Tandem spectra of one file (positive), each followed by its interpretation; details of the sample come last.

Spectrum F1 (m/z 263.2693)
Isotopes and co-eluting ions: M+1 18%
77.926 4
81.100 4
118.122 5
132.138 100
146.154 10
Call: Best ion formula, uncertain: C14H35N2O2+. This scan alone may not settle the call. (p = 0.73). Elutes at 21.8 min. Collision energy 30.
Annotated peaks: 118.122 = C6H16NO+ loss of C8H19NO | 132.138 = C7H18NO+ loss of C7H17NO | 146.154 = C8H20NO+ loss of C6H15NO

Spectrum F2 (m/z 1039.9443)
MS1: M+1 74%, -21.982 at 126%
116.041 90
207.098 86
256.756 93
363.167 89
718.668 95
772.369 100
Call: Best ion formula, uncertain: C67H124NO6+. What was isolated is the M+1 isotope of that ion. Elutes at 21.7 min. Collision energy 30.

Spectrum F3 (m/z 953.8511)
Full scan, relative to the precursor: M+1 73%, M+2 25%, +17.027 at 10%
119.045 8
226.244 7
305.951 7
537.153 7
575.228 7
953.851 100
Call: Ion formula C60H114NaO6+; adduct and structure open. Another ion of the same compound would help confirm this. Elutes at 21.8 min. Collision energy 30.

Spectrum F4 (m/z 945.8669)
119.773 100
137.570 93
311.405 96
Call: Best ion formula, uncertain: C60H114NO6+. What was isolated is the M+1 isotope of that ion. The spectrum may be mixed. Elutes at 21.8 min. Collision energy 30.

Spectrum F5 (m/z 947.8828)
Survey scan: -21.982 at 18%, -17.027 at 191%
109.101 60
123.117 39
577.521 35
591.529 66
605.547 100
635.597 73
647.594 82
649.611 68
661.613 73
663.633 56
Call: Ion formula C60H116NO6+; adduct and structure open. Likely class: Glycerolipids. What was isolated is the M+1 isotope of that ion. (p = 0.96). Elutes at 21.8 min. Collision energy 30.

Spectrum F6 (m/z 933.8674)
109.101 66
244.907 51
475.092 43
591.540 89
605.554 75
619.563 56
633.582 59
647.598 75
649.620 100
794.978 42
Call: Ion formula C59H114NO6+; adduct and structure open. What was isolated is the M+1 isotope of that ion. The spectrum may be mixed. Elutes at 21.8 min. Collision energy 30.

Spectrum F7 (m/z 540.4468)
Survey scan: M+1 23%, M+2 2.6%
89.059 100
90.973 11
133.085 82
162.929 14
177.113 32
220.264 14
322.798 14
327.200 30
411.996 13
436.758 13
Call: Fragments with one fitting formula: 133.085 C6H13O3+, 89.059 C4H9O2+. Commonly read as 133.085 (polyethylene glycol unit), 89.059 (polyethylene glycol unit), though other structures fit. Formula: undetermined. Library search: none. Elutes at 21.8 min. Collision energy 30.

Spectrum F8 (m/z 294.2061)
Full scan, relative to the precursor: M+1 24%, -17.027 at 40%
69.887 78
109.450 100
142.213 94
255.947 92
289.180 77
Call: Best ion formula, uncertain: C17H28NO3+. This scan alone may not settle the call. Some main peaks are unassigned, so the spectrum may be mixed. Elutes at 21.8 min. Collision energy 30.

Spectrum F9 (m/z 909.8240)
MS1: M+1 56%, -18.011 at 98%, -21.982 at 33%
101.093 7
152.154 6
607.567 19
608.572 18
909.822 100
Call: Best ion formula, uncertain: C58H110NaO5+. Another ion of the same compound would help confirm this. Elutes at 21.8 min. Collision energy 30.

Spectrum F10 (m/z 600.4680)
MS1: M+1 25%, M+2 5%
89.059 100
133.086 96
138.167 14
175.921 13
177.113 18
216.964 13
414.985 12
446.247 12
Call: Likely Polidocanol, CCCCCCCCCCCCOCCOCCOCCOCCOCCOCCOCCOCCOCCO or a close isomer (C30H62O10, [M+NH4]+). Likely class: Organooxygen compounds. This scan alone may not settle the call. (p = 0.76). Elutes at 21.8 min. Collision energy 30.
Annotated peaks: 89.059 = C4H9O2+ | 133.086 = C6H13O3+
Candidates for C30H62O10 [M+NH4]+, with the chance of each: 0.76 Polidocanol, CCCCCCCCCCCCOCCOCCOCCOCCOCCOCCOCCOCCOCCO | 0.24 not listed

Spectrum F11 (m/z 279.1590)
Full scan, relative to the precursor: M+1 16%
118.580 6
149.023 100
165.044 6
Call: Ion formula C16H23O4+; adduct and structure open. This scan alone may not settle the call. (p = 0.98). Elutes at 21.8 min. Collision energy 30.
Annotated peaks: 149.023 = C8H5O3+ loss of C8H18O
Candidates for C16H22O4 [M+H]+, with the chance of each: 0.23 Dibutyl phthalate, CCCCOC(=O)c1ccccc1C(=O)OCCCC | 0.05 Diisobutyl phthalate, CC(C)COC(=O)c1ccccc1C(=O)OCC(C)C | 0.04 Octyl hydrogen phthalate, CCCCCCCCOC(=O)c1ccccc1C(=O)O | 0.68 not listed

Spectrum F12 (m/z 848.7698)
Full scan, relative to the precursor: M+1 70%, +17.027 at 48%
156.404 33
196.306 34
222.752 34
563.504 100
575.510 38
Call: Ion formula C53H102NO6+; adduct and structure open. Elutes at 21.8 min. Collision energy 30.

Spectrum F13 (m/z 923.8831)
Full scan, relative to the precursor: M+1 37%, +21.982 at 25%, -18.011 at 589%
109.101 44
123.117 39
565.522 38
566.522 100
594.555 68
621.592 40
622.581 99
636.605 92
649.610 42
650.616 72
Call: Ion formula C58H116NO6+; adduct and structure open. What was isolated is the M+1 isotope of that ion. Elutes at 21.8 min. Collision energy 30.

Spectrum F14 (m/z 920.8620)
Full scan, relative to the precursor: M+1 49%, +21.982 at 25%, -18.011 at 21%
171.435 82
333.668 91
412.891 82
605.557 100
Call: Ion formula C58H114NO6+; adduct and structure open. This scan alone may not settle the call. Some main peaks are unassigned, so the spectrum may be mixed. Elutes at 21.8 min. Collision energy 30.

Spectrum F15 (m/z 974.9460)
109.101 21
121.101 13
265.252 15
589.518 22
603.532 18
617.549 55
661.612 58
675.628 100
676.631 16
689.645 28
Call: Fragments with one fitting formula: 121.101 C9H13+, 109.101 C8H13+. Formula: undetermined. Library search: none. The spectrum may be mixed. Elutes at 21.7 min. Collision energy 30.

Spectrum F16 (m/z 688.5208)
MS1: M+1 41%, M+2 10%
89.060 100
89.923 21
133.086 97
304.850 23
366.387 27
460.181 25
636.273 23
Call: Tentatively CCCCCCCCCCCCOCCOCCOCCOCCOCCOCCOCCOCCOCCOCCOCCO or a related isomer (C34H70O12, [M+NH4]+). This scan alone may not settle the call. (p = 0.50). Elutes at 21.8 min. Collision energy 30.
Annotated peaks: 89.060 = C4H9O2+ | 133.086 = C6H13O3+
Candidates for C34H70O12 [M+NH4]+, with the chance of each: 0.20 CCCCCCCCCCCCOCCOCCOCCOCCOCCOCCOCCOCCOCCOCCOCCO | 0.03 CCCCCCCOCCOCCOCCOCCOCCOCCOCCOCCOCCOCCOCCOCCCCC | 0.03 CCCCCCOCCOCCOCCOCCOCCOCCOCCOCCOCCOCCOCCOCCCCCC | 0.74 not listed

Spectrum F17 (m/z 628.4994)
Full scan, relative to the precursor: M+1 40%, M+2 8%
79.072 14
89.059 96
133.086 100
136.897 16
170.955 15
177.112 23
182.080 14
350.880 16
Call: Tentatively CCCCCCCCCCCCCCOCCOCCOCCOCCOCCOCCOCCOCCOCCO or a related isomer (C32H66O10, [M+NH4]+). Likely class: Organooxygen compounds. (p = 0.63). Elutes at 21.7 min. Collision energy 30.
Annotated peaks: 89.059 = C4H9O2+ | 133.086 = C6H13O3+ | 177.112 = C8H17O4+ | 182.080 = C9H12NO3+
Candidates for C32H66O10 [M+NH4]+, with the chance of each: 0.63 CCCCCCCCCCCCCCOCCOCCOCCOCCOCCOCCOCCOCCOCCO | 0.37 not listed

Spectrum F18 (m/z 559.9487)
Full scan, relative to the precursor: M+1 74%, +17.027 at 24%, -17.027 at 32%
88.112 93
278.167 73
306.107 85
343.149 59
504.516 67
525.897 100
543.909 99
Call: Likely inorganic or metal-containing ion. This scan alone may not settle the call. (p = 0.78). Elutes at 21.8 min. Collision energy 30.

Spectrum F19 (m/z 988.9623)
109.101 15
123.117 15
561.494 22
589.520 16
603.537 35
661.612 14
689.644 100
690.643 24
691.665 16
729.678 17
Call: Fragments with one fitting formula: 123.117 C9H15+, 109.101 C8H13+. Formula: undetermined. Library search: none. The spectrum may be mixed. Elutes at 21.8 min. Collision energy 30.

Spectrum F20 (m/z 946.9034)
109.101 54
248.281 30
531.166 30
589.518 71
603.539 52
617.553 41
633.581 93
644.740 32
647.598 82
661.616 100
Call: Best ion formula, uncertain: C61H118NO5+. What was isolated is the M+2 isotope of that ion. The spectrum may be mixed. Elutes at 21.8 min. Collision energy 30.

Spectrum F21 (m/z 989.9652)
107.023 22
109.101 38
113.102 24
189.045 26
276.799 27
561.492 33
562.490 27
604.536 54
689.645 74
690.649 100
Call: Fragments with one fitting formula: 109.101 C8H13+, 107.023 C5H3N2O+. Formula: undetermined. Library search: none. The spectrum may be mixed. Elutes at 21.8 min. Collision energy 30.

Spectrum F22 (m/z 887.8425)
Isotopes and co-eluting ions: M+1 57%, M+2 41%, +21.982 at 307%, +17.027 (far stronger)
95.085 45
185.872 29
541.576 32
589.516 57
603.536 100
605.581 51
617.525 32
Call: Best ion formula, uncertain: C58H111O5+. Elutes at 21.8 min. Collision energy 30.

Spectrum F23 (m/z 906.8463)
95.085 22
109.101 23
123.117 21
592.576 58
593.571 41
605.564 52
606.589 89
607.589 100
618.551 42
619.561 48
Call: Ion formula C57H112NO6+; adduct and structure open. This scan alone may not settle the call. The spectrum may be mixed. Elutes at 21.7 min. Collision energy 30.

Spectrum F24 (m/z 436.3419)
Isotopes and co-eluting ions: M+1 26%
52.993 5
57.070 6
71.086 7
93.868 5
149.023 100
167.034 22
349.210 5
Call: Ion C26H46NO4+, likely [M+NH4]+ of C26H42O4; structure open. Likely class: Benzene and substituted derivatives. (p = 0.92). Elutes at 21.8 min. Collision energy 30.
Annotated peaks: 57.070 = C4H9+ | 71.086 = C5H11+ | 149.023 = C8H5O3+ | 167.034 = C8H7O4+
Candidates for C26H42O4 [M+NH4]+, with the chance of each: 0.11 Dinonyl phthalate, CCCCCCCCCOC(=O)c1ccccc1C(=O)OCCCCCCCCC | 0.05 Octyl decyl phthalate, CCCCCCCCCCOC(=O)c1ccccc1C(=O)OCCCCCCCC | 0.04 1-O-heptyl 2-O-undecyl benzene-1,2-dicarboxylate, CCCCCCCCCCCOC(=O)c1ccccc1C(=O)OCCCCCCC | 0.03 bis(2-ethylheptyl) benzene-1,2-dicarboxylate, CCCCCC(CC)COC(=O)c1ccccc1C(=O)OCC(CC)CCCCC | 0.77 not listed

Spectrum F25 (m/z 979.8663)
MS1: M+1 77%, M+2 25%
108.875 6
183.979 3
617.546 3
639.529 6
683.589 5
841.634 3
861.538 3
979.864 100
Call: Ion formula C62H116NaO6+; adduct and structure open. Another ion of the same compound would help confirm this. Elutes at 21.8 min. Collision energy 30.

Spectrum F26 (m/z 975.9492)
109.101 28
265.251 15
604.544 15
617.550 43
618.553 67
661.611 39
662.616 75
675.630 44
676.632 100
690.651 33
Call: Fragments with one fitting formula: 109.101 C8H13+. Formula: undetermined. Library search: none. The spectrum may be mixed. Elutes at 21.7 min. Collision energy 30.

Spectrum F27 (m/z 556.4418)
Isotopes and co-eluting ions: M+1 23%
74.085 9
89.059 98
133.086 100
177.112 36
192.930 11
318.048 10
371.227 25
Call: Likely Octaethylene glycol monododecyl ether, CCCCCCCCCCCCOCCOCCOCCOCCOCCOCCOCCOCCO or a close isomer (C28H58O9, [M+NH4]+). (p = 0.75). Elutes at 21.8 min. Collision energy 30.
Annotated peaks: 89.059 = C4H9O2+ | 133.086 = C6H13O3+ | 177.112 = C8H17O4+ | 371.227 = C16H35O9+ loss of C12H27N
Candidates for C28H58O9 [M+NH4]+, with the chance of each: 0.75 Octaethylene glycol monododecyl ether, CCCCCCCCCCCCOCCOCCOCCOCCOCCOCCOCCOCCO | 0.25 not listed

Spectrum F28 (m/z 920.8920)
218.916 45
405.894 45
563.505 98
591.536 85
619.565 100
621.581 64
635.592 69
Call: Best ion formula, uncertain: C59H116NO5+. What was isolated is the M+2 isotope of that ion. The spectrum may be mixed. Elutes at 21.7 min. Collision energy 30.

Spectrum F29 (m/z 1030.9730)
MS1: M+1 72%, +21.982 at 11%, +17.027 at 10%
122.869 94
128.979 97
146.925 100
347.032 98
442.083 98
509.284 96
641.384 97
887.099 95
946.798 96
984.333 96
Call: Best ion formula, uncertain: C66H128NO6+. Some main peaks are unassigned, so the spectrum may be mixed. Elutes at 21.8 min. Collision energy 30.

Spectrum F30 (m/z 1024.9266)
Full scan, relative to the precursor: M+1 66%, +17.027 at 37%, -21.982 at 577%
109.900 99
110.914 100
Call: Best ion formula, uncertain: C66H122NO6+. This scan alone may not settle the call. Some main peaks are unassigned, so the spectrum may be mixed. Elutes at 21.7 min. Collision energy 30.

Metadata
Species: Caenorhabditis elegans
Instrument: Thermo Orbitrap ID-X Tribrid
Study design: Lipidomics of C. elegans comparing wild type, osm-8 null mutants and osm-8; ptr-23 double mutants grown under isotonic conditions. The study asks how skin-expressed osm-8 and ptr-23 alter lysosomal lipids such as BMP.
Material: whole worms (day 1 adults)
Method: positive mode lipidomics, C18
Time: day 1 adult
Medium: NGM plates with OP50, 51 mM NaCl
Genotype: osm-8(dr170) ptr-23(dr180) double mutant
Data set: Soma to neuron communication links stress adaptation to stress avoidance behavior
